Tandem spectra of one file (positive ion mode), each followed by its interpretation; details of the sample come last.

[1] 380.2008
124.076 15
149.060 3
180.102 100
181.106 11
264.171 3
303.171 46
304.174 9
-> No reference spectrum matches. Candidate ion formulas, none certain: C19H30N3O3S+ (91% of fragment height). The first would be C19H29N3O3S as [M+H]+. If C19H30N3O3S+: fragment formulas: 303.171 C17H23N2O3+, 180.102 C10H14NO2+, 124.076 C7H10NO+. Observed at 179 s.

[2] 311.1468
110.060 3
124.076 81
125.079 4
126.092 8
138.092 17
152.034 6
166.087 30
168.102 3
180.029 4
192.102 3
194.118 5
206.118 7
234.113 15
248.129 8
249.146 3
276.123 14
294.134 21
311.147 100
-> Ion formula C14H24NaO6+; adduct and structure open. Another ion of the same compound would help confirm this. Some main peaks are unassigned, so the spectrum may be mixed. Observed at 180 s.

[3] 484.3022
70.065 10 C4H8N+
72.081 5 C4H10N+
83.061 7 C4H7N2+
84.081 6 C5H10N+
86.097 16 C5H12N+
95.060 10 C5H7N2+
110.072 73 C5H8N3+
116.071 5 C5H10NO2+
120.081 6 C8H10N+
124.076 5 C7H10NO+
156.077 44 C6H10N3O2+
166.087 9 C9H12NO2+
180.102 22 C10H14NO2+
312.192 13 C15H26N3O4+
343.166 9
359.160 15
438.296 16 C23H40N3O5+ loss of CH2O2
484.302 100 C24H42N3O7+ precursor
-> Tentative composition C24H42N3O7+. Observed at 181 s.

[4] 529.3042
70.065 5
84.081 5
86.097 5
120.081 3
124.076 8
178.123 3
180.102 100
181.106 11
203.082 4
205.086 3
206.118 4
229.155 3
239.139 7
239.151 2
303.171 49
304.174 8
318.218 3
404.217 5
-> Tentative composition C27H46NO7S+. What was isolated is the M+1 isotope of that ion. Observed at 182 s.

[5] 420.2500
70.066 2
84.081 4 C5H10N+
86.097 4
87.044 2
89.060 5
91.890 3
124.076 13 C7H10NO+
130.087 2
166.087 3
180.102 100 C10H14NO2+
181.106 11
283.097 6
297.113 2
303.171 33 C17H23N2O3+
304.174 8
325.109 2
343.118 2
-> Tentative composition C22H34N3O5+. This scan alone may not settle the call. Observed at 182 s.

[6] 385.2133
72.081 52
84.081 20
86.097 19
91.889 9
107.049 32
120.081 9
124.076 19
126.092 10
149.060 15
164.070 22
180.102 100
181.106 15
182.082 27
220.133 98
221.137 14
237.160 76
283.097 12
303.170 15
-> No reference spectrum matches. Candidate ion formulas, none certain: C22H29N2O4+ (86% of fragment height). Small ions: 126.092 C7H12NO+, 124.076 C7H10NO+, 120.081 C8H10N+, 107.049 C7H7O+, 86.097 C5H12N+, 84.081 C5H10N+, 72.081 C4H10N+. Commonly read as 86.097 (leucine or isoleucine immonium), 84.081 (lysine or pipecolate immonium), though other structures fit. Observed at 183 s.

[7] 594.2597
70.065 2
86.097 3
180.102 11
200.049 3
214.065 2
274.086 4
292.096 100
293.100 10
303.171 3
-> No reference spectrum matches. No confident formula. Observed at 183 s.

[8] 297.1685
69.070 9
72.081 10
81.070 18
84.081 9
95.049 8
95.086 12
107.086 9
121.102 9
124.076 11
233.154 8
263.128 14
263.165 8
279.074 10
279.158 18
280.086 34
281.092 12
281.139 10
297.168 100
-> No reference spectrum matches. No confident formula. Mass differences fit H2O to 279.158. Small ions: 124.076 C7H10NO+, 121.102 C9H13+, 107.086 C8H11+, 95.086 C7H11+, 95.049 C6H7O+, 84.081 C5H10N+, 81.070 C6H9+, 72.081 C4H10N+, 69.070 C5H9+. Commonly read as 84.081 (lysine or pipecolate immonium), though other structures fit. Observed at 184 s.

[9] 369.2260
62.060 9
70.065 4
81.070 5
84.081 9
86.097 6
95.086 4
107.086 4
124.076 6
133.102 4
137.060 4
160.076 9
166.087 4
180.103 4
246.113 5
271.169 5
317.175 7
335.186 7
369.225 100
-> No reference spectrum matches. No confident formula. Small ions: 166.087 C9H12NO2+, 137.060 C8H9O2+, 133.102 C10H13+, 124.076 C7H10NO+, 107.086 C8H11+, 95.086 C7H11+, 86.097 C5H12N+, 84.081 C5H10N+, 81.070 C6H9+, 70.065 C4H8N+, 62.060 C2H8NO+. Commonly read as 86.097 (leucine or isoleucine immonium), 84.081 (lysine or pipecolate immonium), 70.065 (proline immonium), though other structures fit. Observed at 185 s.

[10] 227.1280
81.070 12 C6H9+
95.086 14 C7H11+
97.065 18 C6H9O+
100.112 32
105.070 15 C8H9+
107.086 41 C8H11+
114.055 12
121.101 22 C9H13+
123.081 13 C8H11O+
145.102 13 C11H13+ loss of CH6O4
147.117 16 C11H15+ loss of CH4O4
151.076 11 C9H11O2+ loss of C3H8O2
163.112 41 C11H15O+ loss of CH2O2 + H2O
167.107 13 C10H15O2+ loss of C2H4O2
169.086 100 C9H13O3+ loss of C3H6O
181.123 18 C11H17O2+ loss of CH2O2
182.118 24
191.107 13 C12H15O2+ loss of 2 H2O
-> C12H19O4+; most likely C12H18O4 as [M+H]+. No structure assigned. Observed at 186 s.

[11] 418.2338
56.050 13 C3H6N+
72.081 9 C4H10N+
128.071 10 C6H10NO2+
129.055 8 C6H9O3+
166.086 27 C9H12NO2+
180.102 32 C10H14NO2+
193.098 7 C10H13N2O2+
194.118 18 C11H16NO2+
201.113 11 C10H17O4+
206.118 20 C12H16NO2+
220.133 44 C13H18NO2+
232.133 33 C14H18NO2+
249.160 40 C14H21N2O2+
291.170 9 C16H23N2O3+
293.150 100 C15H21N2O4+
294.134 11 C15H20NO5+
294.156 28
418.234 17 C22H32N3O5+ precursor
-> Tentative composition C22H32N3O5+. Observed at 186 s.

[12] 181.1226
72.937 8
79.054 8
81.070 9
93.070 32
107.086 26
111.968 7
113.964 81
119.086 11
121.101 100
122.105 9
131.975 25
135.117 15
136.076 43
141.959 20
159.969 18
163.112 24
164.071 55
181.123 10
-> C11H17O2+; most likely C11H16O2 as [M+H]+. No structure assigned. Some main peaks are unassigned, so the spectrum may be mixed. Observed at 187 s.

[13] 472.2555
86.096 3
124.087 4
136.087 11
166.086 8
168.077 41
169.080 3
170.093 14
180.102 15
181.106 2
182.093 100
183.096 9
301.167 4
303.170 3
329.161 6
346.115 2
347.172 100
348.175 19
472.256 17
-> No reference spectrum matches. Candidate ion formulas, none certain: C24H34N5O5+ (91% of fragment height). Small ions: 170.093 C7H12N3O2+, 168.077 C7H10N3O2+, 136.087 C7H10N3+. Observed at 188 s.

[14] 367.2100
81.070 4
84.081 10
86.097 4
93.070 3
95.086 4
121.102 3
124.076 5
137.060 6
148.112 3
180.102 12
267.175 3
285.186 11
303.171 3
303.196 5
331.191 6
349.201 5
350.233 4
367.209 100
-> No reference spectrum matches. No confident formula. Mass differences fit H2O to 349.201. Small ions: 148.112 C10H14N+, 137.060 C8H9O2+, 124.076 C7H10NO+, 121.102 C9H13+, 95.086 C7H11+, 93.070 C7H9+, 86.097 C5H12N+, 84.081 C5H10N+, 81.070 C6H9+. Commonly read as 86.097 (leucine or isoleucine immonium), 84.081 (lysine or pipecolate immonium), though other structures fit. Observed at 189 s.

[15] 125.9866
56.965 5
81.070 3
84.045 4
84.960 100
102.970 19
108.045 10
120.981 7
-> Likely calcium adduct ion: CaC3H4NO2+. Observed at 190 s.

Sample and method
Sample origin: Homo sapiens
MS platform: Q Exactive
Preparation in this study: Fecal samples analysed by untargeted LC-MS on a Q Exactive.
Material: feces
Clinical group: inflammatory bowel disease
Study: IBD Stool Samples Metabolomics
